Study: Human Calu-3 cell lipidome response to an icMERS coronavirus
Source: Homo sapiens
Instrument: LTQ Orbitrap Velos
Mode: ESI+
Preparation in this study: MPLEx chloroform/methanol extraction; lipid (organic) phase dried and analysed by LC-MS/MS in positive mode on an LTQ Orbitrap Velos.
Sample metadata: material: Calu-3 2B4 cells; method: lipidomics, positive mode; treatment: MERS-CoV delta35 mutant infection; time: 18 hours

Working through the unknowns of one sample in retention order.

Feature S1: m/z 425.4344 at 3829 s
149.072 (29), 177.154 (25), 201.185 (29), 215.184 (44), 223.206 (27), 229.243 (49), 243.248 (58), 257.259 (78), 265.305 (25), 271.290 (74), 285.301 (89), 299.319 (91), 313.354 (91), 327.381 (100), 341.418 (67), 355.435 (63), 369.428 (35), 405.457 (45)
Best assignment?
Best ion formula, uncertain: C28H57O2+. Much of the strong signal is not assigned to this ion.

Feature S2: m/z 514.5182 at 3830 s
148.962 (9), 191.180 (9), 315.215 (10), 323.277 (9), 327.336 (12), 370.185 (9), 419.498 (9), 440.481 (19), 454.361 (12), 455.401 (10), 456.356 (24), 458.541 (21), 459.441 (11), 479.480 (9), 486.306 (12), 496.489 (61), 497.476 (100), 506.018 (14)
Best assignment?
Best ion formula, uncertain: C32H68NO3+. A better scan would help confirm this.

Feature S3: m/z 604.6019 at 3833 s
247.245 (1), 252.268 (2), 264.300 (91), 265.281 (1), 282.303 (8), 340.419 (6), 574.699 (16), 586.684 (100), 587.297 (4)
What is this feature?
Composition C40H78NO2+; not identified further. A better scan would help confirm this. Much of the strong signal is not assigned to this ion.

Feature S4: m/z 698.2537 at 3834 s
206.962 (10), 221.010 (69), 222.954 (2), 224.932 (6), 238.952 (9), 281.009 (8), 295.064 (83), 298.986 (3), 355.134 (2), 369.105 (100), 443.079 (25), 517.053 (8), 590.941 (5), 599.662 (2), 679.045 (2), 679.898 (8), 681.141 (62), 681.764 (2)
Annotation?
Likely siloxane background ion. A better scan would help confirm this.

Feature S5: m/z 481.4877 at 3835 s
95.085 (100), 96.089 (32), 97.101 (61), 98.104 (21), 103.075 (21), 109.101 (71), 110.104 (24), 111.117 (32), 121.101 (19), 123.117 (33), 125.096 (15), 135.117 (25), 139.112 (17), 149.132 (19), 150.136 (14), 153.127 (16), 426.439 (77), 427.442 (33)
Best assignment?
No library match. No confident formula. Fragments with one fitting formula: 123.117 C9H15+, 111.117 C8H15+, 109.101 C8H13+, 97.101 C7H13+, 95.085 C7H11+.

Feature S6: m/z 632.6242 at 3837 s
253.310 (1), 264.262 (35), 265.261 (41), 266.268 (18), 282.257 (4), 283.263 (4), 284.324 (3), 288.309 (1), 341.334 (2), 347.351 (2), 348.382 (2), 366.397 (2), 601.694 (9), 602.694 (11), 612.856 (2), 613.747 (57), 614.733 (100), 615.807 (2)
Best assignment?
Best ion formula, uncertain: C42H80NO2+. The selected precursor is its M+2 isotope peak.

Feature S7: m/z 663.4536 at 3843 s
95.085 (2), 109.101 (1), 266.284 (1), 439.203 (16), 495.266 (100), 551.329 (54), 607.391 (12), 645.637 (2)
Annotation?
[M+H]+ of C42H63O4P; probably Tris(2,4-di-tert-butylphenyl)phosphate, CC(C)(C)c1ccc(OP(=O)(Oc2ccc(C(C)(C)C)cc2C(C)(C)C)Oc2ccc(C(C)(C)C)cc2C(C)(C)C)c(C(C)(C)C)c1 or a near isomer. Likely class: Organic phosphoric acids and derivatives.
Candidates for C42H63O4P [M+H]+, with the chance of each: Tris(2,4-di-tert-butylphenyl)phosphate, CC(C)(C)c1ccc(OP(=O)(Oc2ccc(C(C)(C)C)cc2C(C)(C)C)Oc2ccc(C(C)(C)C)cc2C(C)(C)C)c(C(C)(C)C)c1: 0.40; tris(3,5-ditert-butylphenyl) phosphate, CC(C)(C)c1cc(OP(=O)(Oc2cc(C(C)(C)C)cc(C(C)(C)C)c2)Oc2cc(C(C)(C)C)cc(C(C)(C)C)c2)cc(C(C)(C)C)c1: 0.04; not listed: 0.56

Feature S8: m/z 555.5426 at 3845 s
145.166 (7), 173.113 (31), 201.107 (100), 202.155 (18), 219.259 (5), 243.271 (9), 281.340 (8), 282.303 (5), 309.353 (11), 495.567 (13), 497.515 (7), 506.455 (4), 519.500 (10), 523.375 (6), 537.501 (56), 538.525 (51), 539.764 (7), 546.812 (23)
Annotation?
Best ion formula, uncertain: C34H71N2O3+. A better scan would help confirm this.

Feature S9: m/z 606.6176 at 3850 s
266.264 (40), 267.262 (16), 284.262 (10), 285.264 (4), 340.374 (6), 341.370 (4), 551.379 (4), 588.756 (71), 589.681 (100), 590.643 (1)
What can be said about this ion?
Best ion formula, uncertain: C40H80NO2+. Much of the strong signal is not assigned to this ion.

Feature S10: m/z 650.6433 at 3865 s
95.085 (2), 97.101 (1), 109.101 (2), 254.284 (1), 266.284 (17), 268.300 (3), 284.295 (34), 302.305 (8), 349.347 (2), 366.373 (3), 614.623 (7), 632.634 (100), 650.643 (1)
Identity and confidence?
Tentatively the lipid Cer 42:1;O2 (C42H83NO3, [M+H]+).

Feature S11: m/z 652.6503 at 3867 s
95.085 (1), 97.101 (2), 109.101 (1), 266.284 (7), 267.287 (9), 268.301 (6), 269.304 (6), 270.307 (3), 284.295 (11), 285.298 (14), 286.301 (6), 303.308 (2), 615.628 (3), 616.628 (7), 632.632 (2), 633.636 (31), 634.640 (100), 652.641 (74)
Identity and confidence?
Composition C42H84NO3+; not identified further. The selected precursor is its M+2 isotope peak.

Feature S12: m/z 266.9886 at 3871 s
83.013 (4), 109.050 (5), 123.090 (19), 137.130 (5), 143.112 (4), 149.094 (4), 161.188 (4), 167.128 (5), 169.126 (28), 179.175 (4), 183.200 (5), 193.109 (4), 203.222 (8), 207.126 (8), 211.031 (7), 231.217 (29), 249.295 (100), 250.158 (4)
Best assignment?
Likely inorganic or metal-containing ion. A better scan would help confirm this.

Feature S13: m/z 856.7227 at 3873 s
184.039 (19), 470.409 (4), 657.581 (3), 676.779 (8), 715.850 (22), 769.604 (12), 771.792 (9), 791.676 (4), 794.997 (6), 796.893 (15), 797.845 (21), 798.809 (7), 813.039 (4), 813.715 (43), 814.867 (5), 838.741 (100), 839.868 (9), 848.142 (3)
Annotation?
Best ion formula, uncertain: C50H98NO9+. A better scan would help confirm this.

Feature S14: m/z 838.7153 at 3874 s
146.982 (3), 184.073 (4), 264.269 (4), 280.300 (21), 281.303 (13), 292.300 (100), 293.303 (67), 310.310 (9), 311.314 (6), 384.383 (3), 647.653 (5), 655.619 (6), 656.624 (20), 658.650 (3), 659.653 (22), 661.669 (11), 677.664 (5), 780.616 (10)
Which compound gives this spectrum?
Tentatively the lipid HexCer 44:2;O2 (C50H95NO8, [M+H]+).

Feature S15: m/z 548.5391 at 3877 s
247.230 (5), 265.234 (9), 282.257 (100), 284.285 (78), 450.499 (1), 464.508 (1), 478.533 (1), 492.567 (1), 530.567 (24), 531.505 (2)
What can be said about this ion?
Best ion formula, uncertain: C36H70NO2+. A better scan would help confirm this. Much of the strong signal is not assigned to this ion.

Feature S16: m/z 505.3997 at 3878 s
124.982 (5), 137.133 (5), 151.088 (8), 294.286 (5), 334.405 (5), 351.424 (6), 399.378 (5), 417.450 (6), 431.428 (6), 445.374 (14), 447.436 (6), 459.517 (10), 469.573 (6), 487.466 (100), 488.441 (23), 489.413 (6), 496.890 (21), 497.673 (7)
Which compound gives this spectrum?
Best ion formula, uncertain: C30H53N2O4+. A better scan would help confirm this.

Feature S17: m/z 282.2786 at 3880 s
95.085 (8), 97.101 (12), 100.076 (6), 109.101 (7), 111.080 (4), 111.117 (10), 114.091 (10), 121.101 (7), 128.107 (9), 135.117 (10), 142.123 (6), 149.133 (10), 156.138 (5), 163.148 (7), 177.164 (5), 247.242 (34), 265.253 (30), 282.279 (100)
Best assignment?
Tentatively the lipid FA 18:1 amide (C18H35NO, [M+H]+).

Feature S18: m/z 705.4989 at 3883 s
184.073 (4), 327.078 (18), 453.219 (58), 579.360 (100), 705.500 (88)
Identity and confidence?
Best ion formula, uncertain: C42H70N2NaO3S+. A better scan would help confirm this.

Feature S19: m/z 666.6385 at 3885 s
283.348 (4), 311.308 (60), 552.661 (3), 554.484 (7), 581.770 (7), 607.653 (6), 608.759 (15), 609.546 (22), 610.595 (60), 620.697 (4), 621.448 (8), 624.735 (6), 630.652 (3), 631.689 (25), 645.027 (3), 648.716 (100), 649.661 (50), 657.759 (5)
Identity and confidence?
Best ion formula, uncertain: C42H84NO4+. Much of the strong signal is not assigned to this ion.

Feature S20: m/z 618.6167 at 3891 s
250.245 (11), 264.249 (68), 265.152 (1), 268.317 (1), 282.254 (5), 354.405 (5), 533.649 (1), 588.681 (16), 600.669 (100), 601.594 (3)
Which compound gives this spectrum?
Composition C41H80NO2+; not identified further. A better scan would help confirm this. Much of the strong signal is not assigned to this ion.

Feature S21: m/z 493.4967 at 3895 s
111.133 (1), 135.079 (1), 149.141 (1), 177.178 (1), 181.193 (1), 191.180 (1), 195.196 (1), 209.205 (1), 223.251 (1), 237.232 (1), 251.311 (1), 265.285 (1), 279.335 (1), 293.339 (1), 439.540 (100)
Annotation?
Best ion formula, uncertain: C33H65O2+. A better scan would help confirm this. Much of the strong signal is not assigned to this ion.

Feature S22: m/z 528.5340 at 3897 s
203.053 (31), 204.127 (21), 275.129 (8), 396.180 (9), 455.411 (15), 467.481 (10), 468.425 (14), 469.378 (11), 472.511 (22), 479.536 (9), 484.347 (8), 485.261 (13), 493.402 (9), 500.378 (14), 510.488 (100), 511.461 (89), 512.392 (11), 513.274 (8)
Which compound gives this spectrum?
Best ion formula, uncertain: C33H70NO3+. A better scan would help confirm this. Much of the strong signal is not assigned to this ion.

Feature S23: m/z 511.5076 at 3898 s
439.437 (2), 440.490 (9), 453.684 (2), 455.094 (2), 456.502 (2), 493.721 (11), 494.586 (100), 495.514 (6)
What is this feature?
Composition C33H67O3+; not identified further. A better scan would help confirm this.

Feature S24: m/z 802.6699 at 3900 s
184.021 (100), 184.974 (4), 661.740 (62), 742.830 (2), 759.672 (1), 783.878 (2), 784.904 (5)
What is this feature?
Best ion formula, uncertain: C46H93NO7P+. Another ion of the same compound would help confirm this. Much of the strong signal is not assigned to this ion.

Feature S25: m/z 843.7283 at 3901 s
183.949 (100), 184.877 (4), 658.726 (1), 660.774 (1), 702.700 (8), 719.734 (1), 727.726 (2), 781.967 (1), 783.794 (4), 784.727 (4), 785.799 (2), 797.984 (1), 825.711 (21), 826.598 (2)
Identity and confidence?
Best ion formula, uncertain: C49H100N2O6P+. A better scan would help confirm this. Much of the strong signal is not assigned to this ion.
